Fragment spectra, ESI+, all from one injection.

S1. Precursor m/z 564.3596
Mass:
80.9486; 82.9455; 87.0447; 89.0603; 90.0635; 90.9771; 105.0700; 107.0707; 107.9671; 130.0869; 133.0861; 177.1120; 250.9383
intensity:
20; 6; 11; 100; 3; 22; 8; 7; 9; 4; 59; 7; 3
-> [M+NH4]+ of C24H50O13; probably dodecaethylene glycol, OCCOCCOCCOCCOCCOCCOCCOCCOCCOCCOCCOCCO or a near isomer. Estimated probability 0.82. tR 20.9 min.
Candidates for C24H50O13 [M+NH4]+, with the chance of each: dodecaethylene glycol, OCCOCCOCCOCCOCCOCCOCCOCCOCCOCCOCCOCCO (46%) | none of these (54%)

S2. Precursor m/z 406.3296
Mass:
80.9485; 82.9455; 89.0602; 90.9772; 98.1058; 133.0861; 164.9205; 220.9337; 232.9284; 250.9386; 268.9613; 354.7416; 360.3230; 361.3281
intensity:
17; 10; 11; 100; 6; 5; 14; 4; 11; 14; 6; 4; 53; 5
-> Small ions: 133.0861 C6H13O3+, 89.0602 C4H9O2+. tR 21.0 min.

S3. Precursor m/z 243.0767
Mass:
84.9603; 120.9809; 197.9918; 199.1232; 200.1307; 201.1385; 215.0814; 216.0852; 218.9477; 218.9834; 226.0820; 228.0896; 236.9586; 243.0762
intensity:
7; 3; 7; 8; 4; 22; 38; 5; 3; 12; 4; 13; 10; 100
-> Unknown. tR 21.0 min.

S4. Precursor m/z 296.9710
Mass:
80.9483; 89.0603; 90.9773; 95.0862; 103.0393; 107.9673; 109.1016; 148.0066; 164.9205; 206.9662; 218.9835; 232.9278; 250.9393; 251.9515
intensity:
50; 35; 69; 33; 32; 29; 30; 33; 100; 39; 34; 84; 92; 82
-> Mass differences fit CH3NO to 251.9515. Small ions: 95.0862 C7H11+, 89.0603 C4H9O2+. tR 21.0 min.

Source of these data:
Organism or sample type: Mus musculus
Mass spectrometer: Q Exactive Plus
Strain: Neuro-2a
Treatment: imidacloprid
Material: cells
Title: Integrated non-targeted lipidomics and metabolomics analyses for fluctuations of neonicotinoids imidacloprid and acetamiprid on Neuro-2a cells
